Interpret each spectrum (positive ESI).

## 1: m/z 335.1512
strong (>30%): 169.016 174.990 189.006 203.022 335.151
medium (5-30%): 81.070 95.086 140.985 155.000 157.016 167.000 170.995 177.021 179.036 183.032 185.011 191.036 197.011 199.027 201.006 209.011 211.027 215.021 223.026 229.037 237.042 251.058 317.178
Probably not a sample metabolite as such: nickel adduct ion, NiC16H27N3O+. This scan alone may not settle the call. Confidence 0.54. It comes off at 377 s.

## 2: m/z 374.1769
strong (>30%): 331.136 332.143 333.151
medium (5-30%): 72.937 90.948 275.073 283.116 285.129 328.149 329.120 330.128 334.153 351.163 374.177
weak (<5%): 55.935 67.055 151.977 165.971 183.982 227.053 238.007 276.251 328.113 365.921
Likely metal adduct ion. Confidence 0.58. It comes off at 377 s.

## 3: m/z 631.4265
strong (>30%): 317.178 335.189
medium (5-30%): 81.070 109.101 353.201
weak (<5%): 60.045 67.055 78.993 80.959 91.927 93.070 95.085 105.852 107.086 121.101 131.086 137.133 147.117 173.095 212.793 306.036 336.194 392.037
By mass alone: 109.101 C8H13+, 81.070 C6H9+. No confident formula. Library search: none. It comes off at 378 s.

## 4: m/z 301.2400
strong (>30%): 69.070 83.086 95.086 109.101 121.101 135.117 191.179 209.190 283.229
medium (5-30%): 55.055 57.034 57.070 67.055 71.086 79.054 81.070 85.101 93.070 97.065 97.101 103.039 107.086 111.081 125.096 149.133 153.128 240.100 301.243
Mass differences fit H2O to 283.229. By mass alone: 153.128 C10H17O+, 109.101 C8H13+, 97.101 C7H13+, 97.065 C6H9O+, 95.086 C7H11+, 93.070 C7H9+, 85.101 C6H13+, 83.086 C6H11+, 81.070 C6H9+, 79.054 C6H7+, 71.086 C5H11+, 69.070 C5H9+, 67.055 C5H7+, 57.070 C4H9+, 57.034 C3H5O+, 55.055 C4H7+. No confident formula. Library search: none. It comes off at 379 s.

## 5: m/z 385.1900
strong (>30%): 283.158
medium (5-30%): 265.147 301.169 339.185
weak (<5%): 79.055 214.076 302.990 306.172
Mass differences fit CH2O2 to 339.185. Tentative formulas, best first: C25H25N2O2+ (score 0.71, explains 84%); C17H29N4O4S+ (score 0.17, explains 88%). The first would be C25H24N2O2 as [M+H]+. Under C25H25N2O2+: fragments: 339.185 C24H23N2+, 301.169 C21H21N2+. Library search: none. It comes off at 379 s.

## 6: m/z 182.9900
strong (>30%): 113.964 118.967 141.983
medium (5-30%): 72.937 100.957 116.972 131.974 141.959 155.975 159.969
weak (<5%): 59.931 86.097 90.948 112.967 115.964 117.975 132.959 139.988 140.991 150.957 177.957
Likely inorganic or metal-containing ion. Confidence 0.80. It comes off at 382 s.

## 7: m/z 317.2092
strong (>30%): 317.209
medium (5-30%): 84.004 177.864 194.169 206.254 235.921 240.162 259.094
Ion formula probably C18H30NaO3+. This scan alone may not settle the call. It comes off at 383 s.

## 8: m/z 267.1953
strong (>30%): 81.070 [C6H9+] 109.065 [C7H9O+] 220.906 235.169 [C15H23O2+ (CH4O lost)]
medium (5-30%): 67.055 [C5H7+] 69.070 [C5H9+] 79.054 [C6H7+] 83.086 [C6H11+] 93.070 [C7H9+] 95.086 [C7H11+] 105.070 [C8H9+] 107.086 [C8H11+] 119.086 [C9H11+] 121.101 [C9H13+] 125.096 [C8H13O+] 133.102 [C10H13+] 175.148 [C13H19+ (C3H8O3 lost)] 179.143 [C12H19O+ (C4H8O2 lost)] 189.164 [C14H21+ (C2H6O3 lost)] 192.911 199.148 [C15H19+ (CH8O3 lost)] 202.896 210.922 217.158 [C15H21O+ (CH6O2 lost)] 221.907 238.916
weak (<5%): 109.102 [C8H13+] 243.921
Ion C16H27O3+, likely [M+H]+ of C16H26O3; structure open. Confidence 0.73. It comes off at 384 s.

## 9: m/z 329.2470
strong (>30%): 131.085 [C10H11+] 329.248 [precursor]
medium (5-30%): 81.070 [C6H9+] 91.054 [C7H7+] 93.070 [C7H9+] 95.086 [C7H11+] 107.086 [C8H11+] 109.101 [C8H13+] 117.070 [C9H9+] 119.086 [C9H11+] 121.101 [C9H13+] 133.101 [C10H13+] 135.117 [C10H15+] 143.085 [C11H11+] 145.101 [C11H13+] 159.117 [C12H15+] 173.133 [C13H17+] 201.164 [C15H21+] 289.177
weak (<5%): 67.055 [C5H7+] 68.966 69.070 [C5H9+] 79.054 [C6H7+] 105.070 [C8H9+] 250.835
Likely the lipid FA 22:5;O (C22H34O3, [M+H-H2O]+). Confidence 0.81. It comes off at 385 s.

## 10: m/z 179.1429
strong (>30%): 67.055 [C5H7+] 79.054 [C6H7+] 81.070 [C6H9+ (C6H10O lost)] 91.054 [C7H7+ (C5H12O lost)] 93.070 [C7H9+ (C5H10O lost)] 95.086 [C7H11+ (C5H8O lost)] 97.065 [C6H9O+ (C6H10 lost)] 119.086 [C9H11+ (C3H8O lost)] 128.951 146.961 179.143 [precursor]
medium (5-30%): 55.055 [C4H7+] 55.935 56.965 69.070 [C5H9+] 81.034 [C5H5O+ (C7H14 lost)] 83.049 [C5H7O+ (C7H12 lost)] 83.086 [C6H11+ (C6H8O lost)] 88.968 105.070 [C8H9+ (C4H10O lost)] 107.086 [C8H11+ (C4H8O lost)] 109.065 [C7H9O+ (C5H10 lost)] 109.101 [C8H13+ (C4H6O lost)] 133.101 [C10H13+ (C2H6O lost)] 135.117 [C10H15+ (C2H4O lost)] 155.975 161.132 [C12H17+ (H2O lost)] 169.978
Composition C12H19O+; not identified further. Confidence 0.99. It comes off at 386 s.

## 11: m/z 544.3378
strong (>30%): 104.107 [C5H14NO+] 184.074 [C5H15NO4P+]
medium (5-30%): 86.096 [C5H12N+] 146.982 339.291 [C21H39O3+] 485.264
weak (<5%): 76.008 110.879 125.000 [C2H6O4P+] 153.049 171.190 317.130
Tentatively the lipid LPC 20:4 (C28H50NO7P, [M+H]+). Confidence 0.60. It comes off at 386 s.

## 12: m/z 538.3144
strong (>30%): 85.029 [C4H5O2+] 397.295 [C23H41O5+]
medium (5-30%): 57.070 [C4H9+] 71.086 [C5H11+] 85.101 [C6H13+] 92.917 95.086 [C7H11+] 109.101 [C8H13+] 159.066 [C7H11O4+] 249.937 266.285 [C18H36N+] 364.261 [C18H39NO4P+] 398.300
weak (<5%): 103.048
Likely the lipid PE 20:1;O (C25H48NO9P, [M+H]+). Confidence 0.79. It comes off at 387 s.

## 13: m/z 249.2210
strong (>30%): 81.070 [C6H9+] 95.086 [C7H11+] 203.938 226.955 249.221 [precursor]
medium (5-30%): 55.055 [C4H7+] 67.054 [C5H7+] 69.070 [C5H9+] 79.054 [C6H7+] 83.049 [C5H7O+] 91.055 [C7H7+] 91.927 93.070 [C7H9+] 95.049 [C6H7O+] 97.101 [C7H13+] 99.081 [C6H11O+] 107.086 [C8H11+] 109.101 [C8H13+] 121.101 [C9H13+] 135.117 [C10H15+] 137.097 [C9H13O+] 147.117 [C11H15+] 149.133 [C11H17+] 161.132 [C12H17+ (C5H12O lost)] 165.128 [C11H17O+ (C6H12 lost)] 175.148 [C13H19+ (C4H10O lost)] 208.944 231.211 [C17H27+ (H2O lost)]
Composition C17H29O+; not identified further. Confidence 1.00. It comes off at 388 s.

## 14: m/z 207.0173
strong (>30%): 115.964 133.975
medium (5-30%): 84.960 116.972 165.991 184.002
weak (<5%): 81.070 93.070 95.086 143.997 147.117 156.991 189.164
Likely inorganic or metal-containing ion. This scan alone may not settle the call. Confidence 0.78. It comes off at 390 s.

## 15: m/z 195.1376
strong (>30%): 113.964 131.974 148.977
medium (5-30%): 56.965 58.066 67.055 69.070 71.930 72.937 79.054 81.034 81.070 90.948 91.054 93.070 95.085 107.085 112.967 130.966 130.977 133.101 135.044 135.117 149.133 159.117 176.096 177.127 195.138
Ion C12H19O2+, likely [M+H]+ of C12H18O2; structure open. Much of the strong signal is not assigned to this ion. It comes off at 391 s.

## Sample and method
Source: Mus musculus
MS platform: Q Exactive
Study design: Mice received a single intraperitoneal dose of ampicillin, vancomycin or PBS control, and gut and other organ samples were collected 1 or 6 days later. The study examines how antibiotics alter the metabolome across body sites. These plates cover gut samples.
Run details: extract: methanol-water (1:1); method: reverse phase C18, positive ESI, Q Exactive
Study: ABX 3D Mouse Plates 1-16
Tags: 3DMouse
